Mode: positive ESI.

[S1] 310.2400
68.0499	3	C4H6N+
95.0856	2	C7H11+
107.0856	4	C8H11+
109.1013	3	C8H13+
123.0804	3
125.0962	4
127.1118	4	C8H15O+
138.1278	10	C9H16N+
155.1067	3	C9H15O2+
189.1275	3
193.1588	3	C13H21O+
292.2267	50	C18H30NO2+ (H2O lost)
293.2296	3
310.2371	100	C18H32NO3+ precursor
Ion C18H32NO3+, likely [M+H]+ of C18H31NO3; structure open. Eluted at 194 s.

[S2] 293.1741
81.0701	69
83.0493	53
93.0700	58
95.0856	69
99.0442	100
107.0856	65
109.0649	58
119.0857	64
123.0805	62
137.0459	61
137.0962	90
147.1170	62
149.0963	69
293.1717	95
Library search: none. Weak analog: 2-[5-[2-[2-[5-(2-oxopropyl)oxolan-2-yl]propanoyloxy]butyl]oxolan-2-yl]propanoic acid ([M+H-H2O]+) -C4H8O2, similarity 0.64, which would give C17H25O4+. Ranked ion formulas (unconfirmed): C17H25O4+ 0.47. Losses from the precursor: C6H10O4 to 147.1170. By mass alone: 149.0963 C10H13O+, 147.1170 C11H15+, 119.0857 C9H11+, 107.0856 C8H11+, 95.0856 C7H11+, 93.0700 C7H9+, 83.0493 C5H7O+, 81.0701 C6H9+. Eluted at 173 s.

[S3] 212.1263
70.0655	67	C4H8N+
91.0543	44	C7H7+
95.0856	15	C7H11+
99.0442	18	C5H7O2+
112.0870	37
124.1122	14	C8H14N+ (C3H4O3 lost)
126.0914	15	C7H12NO+ (C4H6O2 lost)
133.1012	18
135.1169	14
138.1278	20	C9H16N+ (C2H2O3 lost)
153.0912	14	C9H13O2+ (C2H5NO lost)
166.1224	20	C10H16NO+ (CH2O2 lost)
193.1223	14
194.1176	100	C11H16NO2+ (H2O lost)
Ion C11H18NO3+, likely [M+H]+ of C11H17NO3; structure open. Eluted at 154 s.

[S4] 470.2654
55.0548	6	C4H7+
83.0857	13	C6H11+
126.0914	14	C7H12NO+
166.0864	14	C9H12NO2+
178.0863	4
180.1020	8	C10H14NO2+
194.0812	4
285.1593	5	C17H21N2O2+
301.1539	5	C17H21N2O3+
303.1696	3
344.1730	4
345.1813	100	C19H25N2O4+
346.1843	8
470.2653	95	C26H36N3O5+ precursor
Ion formula probably C26H36N3O5+. Possibly formed in the source. Eluted at 187 s.

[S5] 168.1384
56.9653	13
81.0701	17	C6H9+ (C4H9NO lost)
84.9599	43
93.0700	13	C7H9+ (C3H9NO lost)
95.0857	18	C7H11+ (C3H7NO lost)
107.0856	16	C8H11+ (C2H7NO lost)
108.0808	14
109.0286	24
109.0649	13	C7H9O+ (C3H9N lost)
109.1013	13	C8H13+ (C2H5NO lost)
121.1013	12
123.0805	11
124.0464	11
168.1385	100	C10H18NO+ precursor
Ion formula C10H18NO+; adduct and structure open. Eluted at 177 s.

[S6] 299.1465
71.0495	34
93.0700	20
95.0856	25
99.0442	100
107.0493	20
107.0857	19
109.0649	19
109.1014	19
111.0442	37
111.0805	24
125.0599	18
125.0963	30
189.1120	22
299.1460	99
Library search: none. Ranked ion formulas (unconfirmed): C13H24NaO6+ 0.32. By mass alone: 109.1014 C8H13+, 107.0857 C8H11+, 95.0856 C7H11+, 93.0700 C7H9+, 71.0495 C4H7O+. Eluted at 197 s.

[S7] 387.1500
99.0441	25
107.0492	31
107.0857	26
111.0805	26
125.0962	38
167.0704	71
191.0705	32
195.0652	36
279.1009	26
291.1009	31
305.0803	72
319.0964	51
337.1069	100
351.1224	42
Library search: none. Formula: undetermined. By mass alone: 107.0857 C8H11+. Eluted at 201 s.

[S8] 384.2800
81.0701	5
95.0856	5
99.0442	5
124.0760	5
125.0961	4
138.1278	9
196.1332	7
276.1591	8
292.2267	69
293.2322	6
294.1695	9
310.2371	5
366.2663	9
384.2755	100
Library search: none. Formula: undetermined. By mass alone: 138.1278 C9H16N+, 124.0760 C7H10NO+, 95.0856 C7H11+, 81.0701 C6H9+. Eluted at 184 s.

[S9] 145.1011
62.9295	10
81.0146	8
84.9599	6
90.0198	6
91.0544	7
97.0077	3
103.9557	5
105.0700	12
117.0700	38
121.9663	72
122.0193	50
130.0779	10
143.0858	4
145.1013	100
Ion formula C11H13+; adduct and structure open. A better scan would help confirm this. Eluted at 202 s.

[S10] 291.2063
132.0808	4
134.0964	4	C9H12N+
152.1071	9	C9H14NO+
160.0758	4	C10H10NO+
170.1177	100	C9H16NO2+
178.0864	54	C10H12NO2+
210.1490	10	C12H20NO2+ (C5H7N lost)
291.2028	3
Ion formula probably C17H27N2O2+. Eluted at 168 s.

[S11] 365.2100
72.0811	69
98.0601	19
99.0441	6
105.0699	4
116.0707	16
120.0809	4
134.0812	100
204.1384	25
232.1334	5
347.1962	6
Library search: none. Ranked ion formulas (unconfirmed): C16H33N2O5S+ 0.21. By mass alone: 134.0812 C5H12NO3+, 116.0707 C5H10NO2+, 72.0811 C4H10N+. Eluted at 180 s.

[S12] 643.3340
55.0548	11	C4H7+
83.0858	19	C6H11+
126.0914	35	C7H12NO+
151.0390	33	C8H7O3+
180.1021	36	C10H14NO2+
287.1388	13	C16H19N2O3+
303.1700	100	C17H23N2O3+
329.1492	16	C18H21N2O4+
347.1602	32	C18H23N2O5+
357.1449	26	C19H21N2O5+
365.1705	13	C18H25N2O6+
482.2291	16	C26H32N3O6+
500.2398	42	C26H34N3O7+
518.2498	14	C26H36N3O8+
Ion C33H47N4O9+, likely [M+H]+ of C33H46N4O9; structure open. Eluted at 205 s.

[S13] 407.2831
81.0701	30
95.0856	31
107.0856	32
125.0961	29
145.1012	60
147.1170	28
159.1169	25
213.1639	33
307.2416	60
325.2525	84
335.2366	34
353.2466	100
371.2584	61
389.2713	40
Ion formula probably C20H40NO7+. What was isolated is the M+1 isotope of that ion. Eluted at 204 s.

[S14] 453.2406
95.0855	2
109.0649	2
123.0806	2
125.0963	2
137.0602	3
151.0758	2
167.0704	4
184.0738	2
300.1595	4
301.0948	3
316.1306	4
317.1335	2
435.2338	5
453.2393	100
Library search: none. Formula: undetermined. By mass alone: 95.0855 C7H11+. Eluted at 157 s.

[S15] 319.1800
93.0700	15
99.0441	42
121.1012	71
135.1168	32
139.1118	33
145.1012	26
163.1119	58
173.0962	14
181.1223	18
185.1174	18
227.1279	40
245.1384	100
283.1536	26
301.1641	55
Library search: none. Formula: undetermined. By mass alone: 145.1012 C11H13+, 93.0700 C7H9+. Eluted at 160 s.

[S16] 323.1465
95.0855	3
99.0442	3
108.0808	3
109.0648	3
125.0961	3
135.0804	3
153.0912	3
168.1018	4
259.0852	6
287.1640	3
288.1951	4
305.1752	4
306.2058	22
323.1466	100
Ion formula C15H24NaO6+; adduct and structure open. Another ion of the same compound would help confirm this. Eluted at 189 s.

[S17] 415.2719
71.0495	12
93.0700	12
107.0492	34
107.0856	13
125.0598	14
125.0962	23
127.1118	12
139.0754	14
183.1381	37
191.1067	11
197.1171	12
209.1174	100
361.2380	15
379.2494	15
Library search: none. Formula: undetermined. Losses from the precursor: 2 H2O to 379.2494. By mass alone: 107.0856 C8H11+, 93.0700 C7H9+, 71.0495 C4H7O+. Eluted at 194 s.

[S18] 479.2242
107.0492	100	C7H7O+
121.0648	3
131.0492	4	C9H7O+
133.0648	20	C9H9O+
145.0648	4	C10H9O+
147.0805	10	C10H11O+
149.0599	5	C9H9O2+
157.0648	4
161.0963	5	C11H13O+
173.0599	4	C11H9O2+
187.1118	22	C13H15O+
281.1533	7	C19H21O2+
[M+H]+ of C25H34O9; a weak lead is OCC1OC(OC(CCc2ccc(O)cc2)CC(O)CCc2ccc(O)cc2)C(O)C(O)C1O or something close to it. Eluted at 167 s.
Candidates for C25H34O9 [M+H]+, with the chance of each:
  OCC1OC(OC(CCc2ccc(O)cc2)CC(O)CCc2ccc(O)cc2)C(O)C(O)C1O 19%
  not listed 81%

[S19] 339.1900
55.0548	10	C4H7+
83.0857	23	C6H11+
86.0602	37	C4H8NO+
99.0442	10	C5H7O2+
109.0649	11	C7H9O+
123.0806	10
126.0914	47	C7H12NO+
128.0706	14	C6H10NO2+
151.0756	9	C9H11O2+
196.0970	72	C10H14NO3+
212.1283	29	C11H18NO3+
214.1076	100	C10H16NO4+
321.1656	10
321.2193	11
Ion formula probably C17H27N2O5+. Another ion of the same compound would help confirm this. Eluted at 154 s.

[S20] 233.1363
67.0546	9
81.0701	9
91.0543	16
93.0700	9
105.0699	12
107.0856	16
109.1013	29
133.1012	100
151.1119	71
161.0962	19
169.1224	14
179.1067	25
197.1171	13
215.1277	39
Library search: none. Formula: undetermined. By mass alone: 109.1013 C8H13+, 107.0856 C8H11+, 105.0699 C8H9+, 93.0700 C7H9+, 91.0543 C7H7+, 81.0701 C6H9+, 67.0546 C5H7+. Eluted at 162 s.

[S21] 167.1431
79.0545	15	C6H7+ (C5H12O lost)
81.0701	18	C6H9+ (C5H10O lost)
84.9599	100
93.0700	32	C7H9+ (C4H10O lost)
95.0492	15	C6H7O+ (C5H12 lost)
102.9703	25
107.0856	71	C8H11+ (C3H8O lost)
109.0649	28	C7H9O+ (C4H10 lost)
109.1013	19	C8H13+ (C3H6O lost)
121.1012	44
131.0856	14
149.0963	41
149.1326	38	C11H17+ (H2O lost)
167.1429	30	C11H19O+ precursor
Ion C11H19O+, likely [M+H]+ of C11H18O; structure open. Eluted at 150 s.

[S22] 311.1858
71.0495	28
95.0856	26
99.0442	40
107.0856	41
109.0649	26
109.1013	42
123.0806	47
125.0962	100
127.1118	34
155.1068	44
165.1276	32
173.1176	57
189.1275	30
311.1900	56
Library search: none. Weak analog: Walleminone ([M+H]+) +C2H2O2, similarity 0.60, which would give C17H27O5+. Ranked ion formulas (unconfirmed): C17H27O5+ 0.74. Under C17H27O5+: fragment formulas: 189.1275 C13H17O+, 173.1176 C9H17O3+, 165.1276 C11H17O+, 155.1068 C9H15O2+, 127.1118 C8H15O+, 109.1013 C8H13+, 109.0649 C7H9O+, 107.0856 C8H11+, 99.0442 C5H7O2+, 95.0856 C7H11+, 71.0495 C4H7O+. Losses from the precursor: C6H10O4 to 165.1276. Eluted at 146 s.

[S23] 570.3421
60.0813	4	C3H10N+
86.0966	15	C5H12N+
104.1070	73	C5H14NO+
124.9998	5	C2H6O4P+
184.0734	100	C5H15NO4P+
412.2097	4	C17H35NO8P+
452.2406	3
552.3297	4	C26H51NO9P+ (H2O lost)
570.3427	3	C26H53NO10P+ precursor
Tentatively the lipid LPC 18:1;O3 (C26H52NO10P, [M+H]+). Eluted at 189 s.

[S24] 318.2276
71.0495	30	C4H7O+
81.0701	20	C6H9+
93.0699	19	C7H9+
95.0856	27	C7H11+
99.0441	22	C5H7O2+
101.0597	26	C5H9O2+
107.0492	100	C7H7O+
107.0856	23	C8H11+
108.0524	16
109.1012	78	C8H13+
117.0546	40	C5H9O3+
127.1118	74	C8H15O+
143.0704	59	C7H11O3+
283.1899	77	C16H27O4+ (H2O + NH3 lost)
Ion formula probably C16H32NO5+. Another ion of the same compound would help confirm this. Eluted at 193 s.

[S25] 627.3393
83.0857	4	C6H11+
126.0914	7	C7H12NO+
180.1022	11	C10H14NO2+
184.0735	20
299.1386	6	C17H19N2O3+
301.1551	5	C17H21N2O3+
359.1605	12	C19H23N2O5+
377.1711	100	C19H25N2O6+
378.1750	8
466.2344	14	C26H32N3O5+
484.2438	9	C26H34N3O6+
502.2550	39	C26H36N3O7+
503.2562	4
591.3167	4
Ion formula probably C33H47N4O8+. Eluted at 188 s.

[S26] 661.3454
72.0811	32	C4H10N+
108.0810	20	C7H10N+
126.0914	16	C7H12NO+
135.1169	18
180.1021	29	C10H14NO2+
186.1124	19	C9H16NO3+
195.1496	27	C11H19N2O+
202.0499	19	C11H8NO3+
236.0920	100	C12H14NO4+
280.0814	78	C13H14NO6+
303.1701	33	C17H23N2O3+
333.1446	36	C17H21N2O5+
518.2503	34	C26H36N3O8+
536.2612	26	C26H38N3O9+
Ion formula probably C33H49N4O10+. A better scan would help confirm this. Eluted at 205 s.

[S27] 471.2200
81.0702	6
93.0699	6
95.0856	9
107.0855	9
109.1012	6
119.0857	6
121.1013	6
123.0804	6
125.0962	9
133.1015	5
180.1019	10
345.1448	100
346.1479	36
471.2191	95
Ion formula C21H36NaO10+; adduct and structure open. Another ion of the same compound would help confirm this. Much of the strong signal is not assigned to this ion. Eluted at 204 s.

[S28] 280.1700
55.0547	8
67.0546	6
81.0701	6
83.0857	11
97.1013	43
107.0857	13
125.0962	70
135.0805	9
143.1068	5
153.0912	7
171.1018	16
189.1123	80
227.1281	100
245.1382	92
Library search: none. Formula: undetermined. By mass alone: 107.0857 C8H11+, 97.1013 C7H13+, 83.0857 C6H11+, 81.0701 C6H9+, 67.0546 C5H7+, 55.0547 C4H7+. Eluted at 152 s.

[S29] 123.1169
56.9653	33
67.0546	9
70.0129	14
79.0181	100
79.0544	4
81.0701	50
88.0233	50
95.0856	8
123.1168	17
Ion formula probably C9H15+. Much of the strong signal is not assigned to this ion. Eluted at 192 s.

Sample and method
Sample origin: Homo sapiens
Acquired on: Q Exactive
Study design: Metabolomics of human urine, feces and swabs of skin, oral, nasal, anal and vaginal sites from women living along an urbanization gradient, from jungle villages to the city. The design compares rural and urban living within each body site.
Clinical group: healthy
Method: C18 positive ESI, Q Exactive
Material: feces
Extract: ethanol-water (9:1)
Dataset: Amerindians UrbanizationGradient
